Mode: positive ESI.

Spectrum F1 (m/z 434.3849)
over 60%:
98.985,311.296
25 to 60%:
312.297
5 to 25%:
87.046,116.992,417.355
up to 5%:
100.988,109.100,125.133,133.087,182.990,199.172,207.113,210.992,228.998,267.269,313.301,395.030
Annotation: Composition C24H52NO5+; not identified further. Some main peaks are unassigned, so the spectrum may be mixed. It comes off at 492 s.

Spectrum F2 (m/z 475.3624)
over 60%:
311.294 [C20H39O2+]
25 to 60%:
312.296
5 to 25%:
171.162,231.109,283.267,311.239,313.306,459.398,473.303,473.812
up to 5%:
105.071,216.021,219.179,233.181,311.008,394.249,400.332,460.341
Annotation: Tentative composition C26H51O7+. This scan alone may not settle the call. (p = 0.89). It comes off at 481 s.

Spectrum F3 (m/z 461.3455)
over 60%:
283.264 [C18H35O2+]
5 to 25%:
97.100 [C7H13+],130.019,133.081,189.122,225.053,227.200 [C14H27O2+],284.269,285.276,299.054,311.259 [C19H35O3+],311.298,312.296,333.192 [C16H29O7+],459.296,459.367
up to 5%:
313.314,347.179
Annotation: Tentative composition C25H49O7+. This scan alone may not settle the call. (p = 0.66). It comes off at 480 s.
Possible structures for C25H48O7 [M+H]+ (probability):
8% CCCCCCCCCCCCCCCC(=O)OCCOCCOCCOCCC(=O)O
7% CCCCCCCCCCCCCCCC(=O)OCCOCCOCCOCC(=O)OC
85% other

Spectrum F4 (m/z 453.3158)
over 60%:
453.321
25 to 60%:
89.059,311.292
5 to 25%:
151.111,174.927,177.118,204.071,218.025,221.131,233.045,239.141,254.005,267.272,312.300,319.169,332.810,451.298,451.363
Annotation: Tentative composition C24H46NaO6+. This scan alone may not settle the call. It comes off at 481 s.

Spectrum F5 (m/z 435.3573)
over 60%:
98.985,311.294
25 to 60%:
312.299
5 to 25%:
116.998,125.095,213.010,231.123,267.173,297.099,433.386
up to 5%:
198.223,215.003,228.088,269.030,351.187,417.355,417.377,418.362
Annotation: Composition C24H52O4P+; not identified further. This scan alone may not settle the call. It comes off at 494 s.

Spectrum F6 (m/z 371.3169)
over 60%:
129.055 [C6H9O3+],147.065 [C6H11O4+]
5 to 25%:
101.060 [C5H9O2+],111.023,111.045 [C6H7O2+],119.084 [C9H11+],121.103,130.061,148.071,149.044,165.032,197.222,199.155,241.182,259.187,327.218,352.223,355.080
Annotation: Composition C22H43O4+; not identified further. This scan alone may not settle the call. (p = 0.93). It comes off at 500 s.

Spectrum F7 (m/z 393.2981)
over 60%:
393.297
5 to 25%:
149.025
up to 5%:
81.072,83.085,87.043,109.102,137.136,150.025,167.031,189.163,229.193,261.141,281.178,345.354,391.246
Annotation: Tentative composition C24H41O4+. This scan alone may not settle the call. It comes off at 501 s.

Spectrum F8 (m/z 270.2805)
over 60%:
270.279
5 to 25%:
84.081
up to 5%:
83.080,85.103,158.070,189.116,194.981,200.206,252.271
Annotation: Tentative composition C17H36NO+. This scan alone may not settle the call. It comes off at 493 s.

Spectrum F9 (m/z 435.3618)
over 60%:
98.985 [H4O4P+]
25 to 60%:
311.295
5 to 25%:
312.296,433.304
up to 5%:
80.975,95.087,97.105,115.050,116.995,180.176,181.004,231.011,249.006,267.175,269.033,417.360,418.288,419.382
Annotation: Tentatively Tris(2-ethylhexyl)phosphate, CCCCC(CC)COP(=O)(OCC(CC)CCCC)OCC(CC)CCCC (C24H51O4P, [M+H]+). Class: Organic phosphoric acids and derivatives. This scan alone may not settle the call. (p = 0.60). It comes off at 495 s.
Possible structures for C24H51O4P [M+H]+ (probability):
60% Tris(2-ethylhexyl)phosphate, CCCCC(CC)COP(=O)(OCC(CC)CCCC)OCC(CC)CCCC
6% dodecyl dihexyl phosphate, CCCCCCCCCCCCOP(=O)(OCCCCCC)OCCCCCC
5% trioctyl phosphate, CCCCCCCCOP(=O)(OCCCCCCCC)OCCCCCCCC
29% other

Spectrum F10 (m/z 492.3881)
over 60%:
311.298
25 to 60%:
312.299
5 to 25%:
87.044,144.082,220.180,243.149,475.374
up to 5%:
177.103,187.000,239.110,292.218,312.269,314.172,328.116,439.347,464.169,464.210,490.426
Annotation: Tentative composition C26H54NO7+. Another ion of the same compound would help confirm this. It comes off at 483 s.

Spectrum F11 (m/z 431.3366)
over 60%:
311.295 [C20H39O2+]
25 to 60%:
312.298
5 to 25%:
166.048,283.264 [C18H35O2+]
up to 5%:
98.989,112.083,125.141,147.068,212.992,227.202,231.207,263.157,299.256,310.043,312.249,313.307,374.809,429.286
Annotation: Tentative composition C24H47O6+. This scan alone may not settle the call. (p = 0.87). It comes off at 484 s.

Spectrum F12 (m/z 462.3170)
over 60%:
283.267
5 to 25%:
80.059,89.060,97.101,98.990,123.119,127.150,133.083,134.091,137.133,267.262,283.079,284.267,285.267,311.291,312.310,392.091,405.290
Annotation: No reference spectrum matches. Formula: undetermined. By mass alone: 97.101 C7H13+, 89.060 C4H9O2+. It comes off at 479 s.

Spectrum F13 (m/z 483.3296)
over 60%:
483.326 [precursor]
25 to 60%:
311.294 [C20H39O2+]
5 to 25%:
87.046,89.061,312.300,351.703,480.936,481.163,481.364
up to 5%:
99.116 [C7H15+],121.100 [C9H13+],175.147 [C13H19+],227.204,377.218,378.204,469.316,481.260,481.477
Annotation: Tentative composition C25H48NaO7+. Another ion of the same compound would help confirm this. (p = 0.80). It comes off at 479 s.

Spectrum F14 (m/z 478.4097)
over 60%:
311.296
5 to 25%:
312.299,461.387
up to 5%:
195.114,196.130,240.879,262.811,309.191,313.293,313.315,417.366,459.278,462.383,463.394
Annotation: Composition C26H56NO6+; not identified further. Some main peaks are unassigned, so the spectrum may be mixed. It comes off at 490 s.

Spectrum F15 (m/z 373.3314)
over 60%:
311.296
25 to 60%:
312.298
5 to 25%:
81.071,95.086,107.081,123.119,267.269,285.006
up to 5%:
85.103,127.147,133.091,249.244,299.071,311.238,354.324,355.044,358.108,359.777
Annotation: Composition C22H45O4+; not identified further. This scan alone may not settle the call. It comes off at 493 s.

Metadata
Organism: Homo sapiens
Mass spectrometer: maXis impact HD
Extract: 90% ethanol-water
Method: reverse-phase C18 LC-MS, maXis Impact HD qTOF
Material: stool (fecal swab)
Data set: American Gut Phase 1 - Metabolomics
Tags: human, stool, fecal, metabolome
